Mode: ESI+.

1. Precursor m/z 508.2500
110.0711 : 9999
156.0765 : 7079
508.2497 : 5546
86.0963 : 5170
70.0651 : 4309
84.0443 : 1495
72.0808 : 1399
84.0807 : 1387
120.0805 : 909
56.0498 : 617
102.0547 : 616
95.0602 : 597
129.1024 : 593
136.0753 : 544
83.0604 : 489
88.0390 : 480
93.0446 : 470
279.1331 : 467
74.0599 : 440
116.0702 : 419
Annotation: Low-mass fragments fit 156.0765 C6H10N3O2+, 110.0711 C5H8N3+, 86.0963 C5H12N+, 84.0443 C4H6NO+, 70.0651 C4H8N+. Possible markers: 110.0711 (histidine immonium), 86.0963 (leucine or isoleucine immonium), 70.0651 (proline immonium). Tentative formulas, best first: C22H34N7O7+ (100% of fragment height). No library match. tR 1.4 min.

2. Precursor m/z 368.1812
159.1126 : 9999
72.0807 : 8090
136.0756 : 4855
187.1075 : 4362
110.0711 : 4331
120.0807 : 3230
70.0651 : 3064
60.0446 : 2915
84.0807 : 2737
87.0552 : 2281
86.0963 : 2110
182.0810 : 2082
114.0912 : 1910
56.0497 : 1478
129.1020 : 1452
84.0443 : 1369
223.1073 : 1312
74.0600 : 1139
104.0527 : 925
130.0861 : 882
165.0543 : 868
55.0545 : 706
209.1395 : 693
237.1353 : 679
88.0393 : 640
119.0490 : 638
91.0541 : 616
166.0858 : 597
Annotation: [M+H]+ of C17H25N3O6; a weak lead is Ser-Val-Tyr, CC(C)C(NC(=O)C(N)CO)C(=O)NC(Cc1ccc(O)cc1)C(=O)O or something close to it. tR 1.3 min.
Possible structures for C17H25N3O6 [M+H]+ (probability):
- Ser-Val-Tyr, CC(C)C(NC(=O)C(N)CO)C(=O)NC(Cc1ccc(O)cc1)C(=O)O 0.28
- Val-Ser-Tyr, CC(C)C(N)C(=O)NC(CO)C(=O)NC(Cc1ccc(O)cc1)C(=O)O 0.05
- none of these 0.67

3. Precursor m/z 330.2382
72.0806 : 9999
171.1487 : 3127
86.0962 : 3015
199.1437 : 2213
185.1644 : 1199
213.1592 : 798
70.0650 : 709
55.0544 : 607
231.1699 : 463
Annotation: Fragment formulas: 213.1592 C11H21N2O2+, 199.1437 C10H19N2O2+, 185.1644 C10H21N2O+, 171.1487 C9H19N2O+, 86.0962 C5H12N+, 72.0806 C4H10N+. Likely formula C16H31N3O4 ([M+H]+, ion C16H32N3O4+). tR 2.3 min.
Possible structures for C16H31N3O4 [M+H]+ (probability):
- Val-Val-Leu, CC(C)CC(NC(=O)C(NC(=O)C(N)C(C)C)C(C)C)C(=O)O 0.29
- Val-Val-Ile, CCC(C)C(NC(=O)C(NC(=O)C(N)C(C)C)C(C)C)C(=O)O 0.18
- none of these 0.53

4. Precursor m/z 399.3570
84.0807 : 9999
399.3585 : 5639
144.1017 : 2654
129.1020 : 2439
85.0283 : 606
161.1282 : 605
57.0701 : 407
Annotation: [M+H]+ of C23H46N2O3; a weak lead is methyl (2S)-6-amino-2-(hexadecanoylamino)hexanoate, CCCCCCCCCCCCCCCC(=O)NC(CCCCN)C(=O)OC or something close to it. Class: Carboxylic acids and derivatives. tR 2.9 min.
Possible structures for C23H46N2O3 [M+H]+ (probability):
- methyl (2S)-6-amino-2-(hexadecanoylamino)hexanoate, CCCCCCCCCCCCCCCC(=O)NC(CCCCN)C(=O)OC 0.68
- none of these 0.32

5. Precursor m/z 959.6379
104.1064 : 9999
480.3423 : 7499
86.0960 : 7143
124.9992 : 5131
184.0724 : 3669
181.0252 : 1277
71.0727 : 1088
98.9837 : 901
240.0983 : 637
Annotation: Low-mass fragments fit 104.1064 C5H14NO+, 86.0960 C5H12N+. Possible markers: 104.1064 (choline). Formula: undetermined. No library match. tR 3.0 min.

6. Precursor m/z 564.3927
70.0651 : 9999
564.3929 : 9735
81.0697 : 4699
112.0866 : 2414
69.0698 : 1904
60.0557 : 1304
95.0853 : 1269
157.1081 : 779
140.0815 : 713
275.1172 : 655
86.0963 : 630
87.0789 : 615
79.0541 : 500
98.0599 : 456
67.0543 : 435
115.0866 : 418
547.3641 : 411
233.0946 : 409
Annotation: Likely formula C30H53N5O3S ([M+H]+, ion C30H54N5O3S+). tR 2.8 min.
Possible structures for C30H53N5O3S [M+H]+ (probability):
- COC(=O)C(CSCC=C(C)CCC=C(C)CCC=C(C)CCC=C(C)C)NC(=O)C(N)CCCN=C(N)N (in silico) 0.18
- none of these 0.82

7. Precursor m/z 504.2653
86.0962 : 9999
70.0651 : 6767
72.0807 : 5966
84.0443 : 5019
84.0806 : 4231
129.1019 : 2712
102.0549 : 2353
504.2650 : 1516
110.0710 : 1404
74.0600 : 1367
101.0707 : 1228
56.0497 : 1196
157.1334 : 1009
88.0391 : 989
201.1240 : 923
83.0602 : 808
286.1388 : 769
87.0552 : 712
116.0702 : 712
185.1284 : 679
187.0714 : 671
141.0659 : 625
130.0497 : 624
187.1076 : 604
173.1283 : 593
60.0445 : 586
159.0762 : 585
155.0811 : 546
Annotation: Best ion formula, uncertain: C21H38N5O9+. This spectrum alone may not be enough to confirm it. tR 1.3 min.

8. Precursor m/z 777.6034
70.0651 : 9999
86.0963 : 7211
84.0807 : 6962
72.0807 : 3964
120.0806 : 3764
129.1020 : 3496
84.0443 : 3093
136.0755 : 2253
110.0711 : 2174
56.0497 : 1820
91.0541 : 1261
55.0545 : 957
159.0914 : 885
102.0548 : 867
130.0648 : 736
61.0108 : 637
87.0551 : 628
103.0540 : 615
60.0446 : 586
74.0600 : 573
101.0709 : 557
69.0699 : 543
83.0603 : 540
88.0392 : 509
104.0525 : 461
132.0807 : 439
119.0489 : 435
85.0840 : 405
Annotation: Low-mass fragments fit 120.0806 C8H10N+, 86.0963 C5H12N+, 84.0807 C5H10N+, 72.0807 C4H10N+, 70.0651 C4H8N+. Possible markers: 120.0806 (phenylalanine immonium), 86.0963 (leucine or isoleucine immonium), 84.0807 (lysine or pipecolate immonium). Formula: undetermined. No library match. tR 2.5 min.

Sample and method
Species: Mus musculus
MS platform: Q Exactive
Sample: stomach position: left; material: stomach tissue; health: uninfected; method: C8 reverse phase, positive ESI, Q Exactive Plus, ddMS2; time: 12 days
Study: Mice GIMap Stomach Positive
